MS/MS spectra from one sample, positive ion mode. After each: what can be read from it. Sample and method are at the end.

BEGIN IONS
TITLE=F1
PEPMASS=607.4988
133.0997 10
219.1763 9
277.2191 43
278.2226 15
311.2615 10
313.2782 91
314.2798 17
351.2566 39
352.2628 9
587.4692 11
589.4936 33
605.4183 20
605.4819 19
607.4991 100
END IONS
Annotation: Best ion formula, uncertain: C37H67O6+. Elutes at 22.6 min.
Peak assignments: 607.4991 = C37H67O6+ precursor; 589.4936 = C37H65O5+; 351.2566 = C21H35O4+; 313.2782 = C19H37O3+; 311.2615 = C19H35O3+; 277.2191 = C18H29O2+; 219.1763 = C15H23O+

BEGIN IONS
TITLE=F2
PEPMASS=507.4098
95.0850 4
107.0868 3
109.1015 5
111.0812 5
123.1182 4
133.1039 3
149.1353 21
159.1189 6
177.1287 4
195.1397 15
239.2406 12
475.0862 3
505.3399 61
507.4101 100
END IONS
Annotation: Small ions: 159.1189 C12H15+, 149.1353 C11H17+, 123.1182 C9H15+, 107.0868 C8H11+. Elutes at 22.7 min.

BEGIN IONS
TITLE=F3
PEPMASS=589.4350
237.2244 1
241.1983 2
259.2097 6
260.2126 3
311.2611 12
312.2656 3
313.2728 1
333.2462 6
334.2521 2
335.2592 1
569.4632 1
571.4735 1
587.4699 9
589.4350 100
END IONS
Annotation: No confident match or formula. Elutes at 23.0 min.

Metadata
Species: Desmonostoc sp.
Acquired on: impact
Strain: Cc2 (strain 142)
Fraction: BB1
Title: Fractionation of strain 142 and 5
MassIVE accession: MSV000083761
